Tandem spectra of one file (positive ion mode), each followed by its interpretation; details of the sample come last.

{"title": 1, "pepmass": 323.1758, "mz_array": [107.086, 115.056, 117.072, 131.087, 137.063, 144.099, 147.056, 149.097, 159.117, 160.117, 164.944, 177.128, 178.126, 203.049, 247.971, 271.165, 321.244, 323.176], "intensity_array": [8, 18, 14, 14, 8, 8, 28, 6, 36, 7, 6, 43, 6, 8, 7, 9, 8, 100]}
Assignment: Tentative composition C20H23N2O2+. Observed at 5.5 min.

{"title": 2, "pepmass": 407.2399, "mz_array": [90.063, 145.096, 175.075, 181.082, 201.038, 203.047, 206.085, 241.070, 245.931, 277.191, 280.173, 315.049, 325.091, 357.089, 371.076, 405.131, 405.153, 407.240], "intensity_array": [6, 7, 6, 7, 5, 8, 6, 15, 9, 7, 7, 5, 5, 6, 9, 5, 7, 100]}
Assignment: Low-mass fragments fit 145.096 C6H13N2O2+. No confident formula. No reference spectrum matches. Observed at 5.2 min.

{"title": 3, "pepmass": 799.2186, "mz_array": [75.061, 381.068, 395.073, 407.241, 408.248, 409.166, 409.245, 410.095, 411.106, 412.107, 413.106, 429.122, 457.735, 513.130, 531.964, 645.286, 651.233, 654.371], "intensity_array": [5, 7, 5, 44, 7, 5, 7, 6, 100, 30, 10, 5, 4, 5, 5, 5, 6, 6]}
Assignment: Ion formula C40H40NaO16+; adduct and structure open. A better scan would help confirm this. Observed at 5.4 min.

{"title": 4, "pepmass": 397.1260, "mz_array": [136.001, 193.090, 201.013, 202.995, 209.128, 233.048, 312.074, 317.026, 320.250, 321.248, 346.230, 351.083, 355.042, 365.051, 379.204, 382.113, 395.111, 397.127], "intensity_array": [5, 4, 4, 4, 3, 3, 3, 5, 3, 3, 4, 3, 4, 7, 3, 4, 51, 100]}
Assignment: Tentative composition C20H22NaO7+. Observed at 4.9 min.

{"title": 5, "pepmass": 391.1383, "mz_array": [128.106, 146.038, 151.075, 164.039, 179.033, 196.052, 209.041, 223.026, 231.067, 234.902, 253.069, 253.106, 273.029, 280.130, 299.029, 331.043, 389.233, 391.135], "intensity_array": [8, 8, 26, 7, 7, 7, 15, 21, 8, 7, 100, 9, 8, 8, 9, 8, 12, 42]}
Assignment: Tentative composition C20H23O8+. A better scan would help confirm this. Observed at 5.1 min.
Fragment ions: 151.075: C9H11O2+; 179.033: C9H7O4+; 253.069: C12H13O6+; 253.106: C13H17O5+; 391.135: C20H23O8+ (precursor)

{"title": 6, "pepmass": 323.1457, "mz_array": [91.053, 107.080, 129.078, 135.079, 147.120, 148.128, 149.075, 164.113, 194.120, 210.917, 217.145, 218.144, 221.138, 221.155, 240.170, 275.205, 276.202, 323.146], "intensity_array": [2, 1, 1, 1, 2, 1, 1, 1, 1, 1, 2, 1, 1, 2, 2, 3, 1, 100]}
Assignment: Ion formula C15H24NaO6+; adduct and structure open. Another ion of the same compound would help confirm this. Observed at 5.6 min.

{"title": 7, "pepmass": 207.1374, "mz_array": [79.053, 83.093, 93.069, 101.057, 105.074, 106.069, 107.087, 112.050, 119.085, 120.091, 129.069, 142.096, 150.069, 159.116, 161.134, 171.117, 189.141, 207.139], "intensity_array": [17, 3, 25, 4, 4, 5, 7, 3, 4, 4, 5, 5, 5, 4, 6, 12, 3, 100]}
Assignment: Ion C13H19O2+, likely [M+H]+ of C13H18O2; structure open. Observed at 5.1 min.
Ranked candidates for C13H18O2 [M+H]+: 20% Arteannuin a, CC1=CCC2C(C)CCC3C(=O)OC1C32; 4% spiro[oxolane-5,3'-tricyclo[5.2.1.02,6]decane]-2-one, O=C1CCC2(CCC3C4CCC(C4)C32)O1; 3% C=C1CC2(OC1=O)C1CCC(C1)C2(C)C; 73% none of these
Fragment ions: 79.053: C6H7+; 93.069: C7H9+; 119.085: C9H11+ (loss of C4H8O2); 129.069: C10H9+ (loss of C3H10O2); 159.116: C12H15+ (loss of CH4O2); 171.117: C13H15+ (loss of 2 H2O); 207.139: C13H19O2+ (precursor)

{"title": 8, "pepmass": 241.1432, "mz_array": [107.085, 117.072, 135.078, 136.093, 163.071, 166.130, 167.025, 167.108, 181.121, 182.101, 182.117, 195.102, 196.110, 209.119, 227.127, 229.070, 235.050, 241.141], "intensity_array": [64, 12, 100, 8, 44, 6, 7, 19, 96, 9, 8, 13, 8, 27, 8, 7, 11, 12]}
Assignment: Ion formula C13H21O4+; adduct and structure open. A better scan would help confirm this. Observed at 5.7 min.
Fragment ions: 107.085: C8H11+; 135.078: C9H11O+; 181.121: C11H17O2+ (loss of C2H4O2); 195.102: C11H15O3+ (loss of C2H6O); 227.127: C12H19O4+ (loss of CH2); 241.141: C13H21O4+ (precursor)

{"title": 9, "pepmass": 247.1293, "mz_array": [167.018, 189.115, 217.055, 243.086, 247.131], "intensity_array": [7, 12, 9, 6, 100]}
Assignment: Ion formula C13H20NaO3+; adduct and structure open. Another ion of the same compound would help confirm this. Observed at 5.1 min.

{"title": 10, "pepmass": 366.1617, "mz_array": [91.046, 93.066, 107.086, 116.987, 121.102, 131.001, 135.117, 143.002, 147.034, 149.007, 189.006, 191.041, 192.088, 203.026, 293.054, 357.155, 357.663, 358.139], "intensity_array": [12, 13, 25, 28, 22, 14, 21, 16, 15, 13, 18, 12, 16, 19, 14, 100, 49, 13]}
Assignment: Low-mass fragments fit 135.117 C10H15+, 121.102 C9H13+, 107.086 C8H11+. No confident formula. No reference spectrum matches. Observed at 5.0 min.

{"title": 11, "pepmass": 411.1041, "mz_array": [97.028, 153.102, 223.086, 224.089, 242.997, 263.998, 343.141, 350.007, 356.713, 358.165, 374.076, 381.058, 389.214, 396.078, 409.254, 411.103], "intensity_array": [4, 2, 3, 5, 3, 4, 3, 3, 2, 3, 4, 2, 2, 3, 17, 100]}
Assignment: Tentative composition C20H20NaO8+. A better scan would help confirm this. Observed at 5.4 min.

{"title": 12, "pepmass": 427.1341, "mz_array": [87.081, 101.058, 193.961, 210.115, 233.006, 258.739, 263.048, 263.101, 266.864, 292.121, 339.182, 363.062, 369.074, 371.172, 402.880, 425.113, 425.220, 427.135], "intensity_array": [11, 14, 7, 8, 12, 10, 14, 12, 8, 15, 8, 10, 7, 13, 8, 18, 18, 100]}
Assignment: Tentative composition C21H24NaO8+. A better scan would help confirm this. Observed at 5.2 min.

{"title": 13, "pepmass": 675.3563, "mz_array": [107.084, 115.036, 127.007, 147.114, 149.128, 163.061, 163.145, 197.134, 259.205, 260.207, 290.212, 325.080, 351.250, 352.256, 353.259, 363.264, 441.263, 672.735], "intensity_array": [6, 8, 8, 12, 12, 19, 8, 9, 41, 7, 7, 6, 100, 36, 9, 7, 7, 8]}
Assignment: Tentative composition C33H55O14+. A better scan would help confirm this. Observed at 5.0 min.
Fragment ions: 107.084: C8H11+; 259.205: C18H27O+; 351.250: C21H35O4+; 363.264: C26H35O+

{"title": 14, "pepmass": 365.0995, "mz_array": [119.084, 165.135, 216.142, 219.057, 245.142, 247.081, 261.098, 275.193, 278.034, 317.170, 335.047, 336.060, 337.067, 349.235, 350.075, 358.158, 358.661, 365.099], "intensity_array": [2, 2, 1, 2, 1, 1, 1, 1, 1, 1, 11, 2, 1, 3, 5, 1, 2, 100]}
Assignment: Ion C19H18NaO6+, likely [M+Na]+ of C19H18O6; structure open. Observed at 5.3 min.

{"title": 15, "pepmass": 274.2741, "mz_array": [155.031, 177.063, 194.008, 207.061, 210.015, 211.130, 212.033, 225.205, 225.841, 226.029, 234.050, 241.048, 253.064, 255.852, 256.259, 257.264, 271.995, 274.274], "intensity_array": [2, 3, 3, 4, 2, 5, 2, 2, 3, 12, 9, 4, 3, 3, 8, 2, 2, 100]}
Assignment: Tentative composition C16H36NO2+. A better scan would help confirm this. Observed at 5.3 min.

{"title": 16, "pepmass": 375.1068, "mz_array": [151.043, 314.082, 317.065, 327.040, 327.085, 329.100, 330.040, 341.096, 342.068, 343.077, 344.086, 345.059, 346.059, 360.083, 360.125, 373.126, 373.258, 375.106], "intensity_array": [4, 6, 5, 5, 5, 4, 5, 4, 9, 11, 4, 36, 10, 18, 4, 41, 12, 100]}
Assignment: Ion C19H19O8+, likely [M+H]+ of C19H18O8; structure open. Observed at 5.2 min.

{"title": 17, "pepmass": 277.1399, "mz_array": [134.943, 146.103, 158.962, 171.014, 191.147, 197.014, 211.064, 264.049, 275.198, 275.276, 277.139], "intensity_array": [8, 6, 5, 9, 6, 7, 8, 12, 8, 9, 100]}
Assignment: Tentative composition C14H22NaO4+. Another ion of the same compound would help confirm this. Observed at 5.6 min.

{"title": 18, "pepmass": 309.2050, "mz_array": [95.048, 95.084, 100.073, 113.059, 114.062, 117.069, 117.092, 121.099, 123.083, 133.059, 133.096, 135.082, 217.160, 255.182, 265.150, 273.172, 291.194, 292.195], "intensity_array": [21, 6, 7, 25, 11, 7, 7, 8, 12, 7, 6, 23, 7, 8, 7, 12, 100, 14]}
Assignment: Tentative composition C18H29O4+. Observed at 5.4 min.
Fragment ions: 95.048: C6H7O+; 95.084: C7H11+; 113.059: C6H9O2+; 117.069: C9H9+; 121.099: C9H13+; 217.160: C15H21O+ (loss of C3H8O3); 291.194: C18H27O3+ (loss of H2O)

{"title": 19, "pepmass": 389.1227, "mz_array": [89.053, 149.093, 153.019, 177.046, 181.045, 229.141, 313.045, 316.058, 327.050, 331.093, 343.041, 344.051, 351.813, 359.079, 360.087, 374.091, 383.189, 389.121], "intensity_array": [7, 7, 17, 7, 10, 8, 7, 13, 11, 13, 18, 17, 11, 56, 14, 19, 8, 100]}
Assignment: Tentative composition C20H21O8+. A better scan would help confirm this. Observed at 4.9 min.

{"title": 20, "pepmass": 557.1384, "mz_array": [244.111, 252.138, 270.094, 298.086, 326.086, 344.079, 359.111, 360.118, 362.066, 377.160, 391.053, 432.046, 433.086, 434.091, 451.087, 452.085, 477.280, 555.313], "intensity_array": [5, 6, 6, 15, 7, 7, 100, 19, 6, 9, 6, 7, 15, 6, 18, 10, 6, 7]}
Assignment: Tentative composition C26H30KO11+. A better scan would help confirm this. Observed at 5.6 min.
Fragment ions: 377.160: C20H25O7+; 391.053: C20H16KO6+

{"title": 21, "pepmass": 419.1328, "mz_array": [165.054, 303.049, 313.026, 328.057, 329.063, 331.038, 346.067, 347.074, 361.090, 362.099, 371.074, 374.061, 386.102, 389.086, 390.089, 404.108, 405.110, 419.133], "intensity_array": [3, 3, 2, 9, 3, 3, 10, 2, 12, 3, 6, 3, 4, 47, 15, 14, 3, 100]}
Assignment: Tentatively 7-Hydroxy-3,3',4',5,6,8-hexamethoxyflavone, COc1ccc(-c2oc3c(OC)c(O)c(OC)c(OC)c3c(=O)c2OC)cc1OC or a related isomer (C21H22O9, [M+H]+). Class: Flavonoids. Observed at 5.7 min.
Ranked candidates for C21H22O9 [M+H]+: 30% COc1ccc(-c2oc3c(OC)c(OC)c(OC)c(O)c3c(=O)c2OC)cc1OC; 7% Natsudaidain, COc1ccc(-c2oc3c(OC)c(OC)c(OC)c(OC)c3c(=O)c2O)cc1OC; 5% 7-Hydroxy-3,3',4',5,6,8-hexamethoxyflavone, COc1ccc(-c2oc3c(OC)c(O)c(OC)c(OC)c3c(=O)c2OC)cc1OC; 3% Gardenin A, COc1cc(-c2cc(=O)c3c(O)c(OC)c(OC)c(OC)c3o2)cc(OC)c1OC; 55% none of these
Fragment ions: 165.054: C9H9O3+; 303.049: C15H11O7+; 361.090: C18H17O8+ (loss of C3H6O); 371.074: C19H15O8+ (loss of C2H8O); 389.086: C19H17O9+ (loss of C2H6); 419.133: C21H23O9+ (precursor)

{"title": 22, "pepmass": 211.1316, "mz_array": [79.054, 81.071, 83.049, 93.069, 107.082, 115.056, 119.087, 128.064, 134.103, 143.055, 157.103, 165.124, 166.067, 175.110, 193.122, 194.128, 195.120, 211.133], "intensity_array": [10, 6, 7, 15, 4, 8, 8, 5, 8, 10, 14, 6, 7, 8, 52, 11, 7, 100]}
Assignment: Tentative composition C12H19O3+. Observed at 5.0 min.
Fragment ions: 79.054: C6H7+; 83.049: C5H7O+; 93.069: C7H9+; 175.110: C12H15O+ (loss of 2 H2O); 193.122: C12H17O2+ (loss of H2O); 211.133: C12H19O3+ (precursor)

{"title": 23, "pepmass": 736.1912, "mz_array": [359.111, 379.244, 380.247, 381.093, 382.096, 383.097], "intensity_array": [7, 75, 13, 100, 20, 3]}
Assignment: Tentative formulas, best first: C29H38NO21+, score 0.11. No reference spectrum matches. Observed at 5.6 min.

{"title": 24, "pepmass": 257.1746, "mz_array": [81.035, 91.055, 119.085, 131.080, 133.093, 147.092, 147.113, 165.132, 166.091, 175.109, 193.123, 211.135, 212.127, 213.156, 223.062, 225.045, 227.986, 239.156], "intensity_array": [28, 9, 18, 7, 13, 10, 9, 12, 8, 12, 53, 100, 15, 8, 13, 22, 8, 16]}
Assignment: Tentative composition C14H25O4+. A better scan would help confirm this. Observed at 5.0 min.

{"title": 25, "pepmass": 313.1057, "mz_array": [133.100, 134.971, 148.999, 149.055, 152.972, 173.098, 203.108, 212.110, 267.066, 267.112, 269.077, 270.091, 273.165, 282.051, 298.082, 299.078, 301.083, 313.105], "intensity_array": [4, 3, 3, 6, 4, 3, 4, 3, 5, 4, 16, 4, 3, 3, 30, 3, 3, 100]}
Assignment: Ion C18H17O5+, likely [M+H]+ of C18H16O5; structure open. Observed at 5.2 min.
Fragment ions: 133.100: C10H13+; 267.066: C16H11O4+ (loss of C2H6O); 269.077: C16H13O4+ (loss of C2H4O); 313.105: C18H17O5+ (precursor)

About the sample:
Organism: Citrus sinensis
Mass spectrometer: maXis 4G
Run details: extract: ethanol (100%); material: leaf
Title: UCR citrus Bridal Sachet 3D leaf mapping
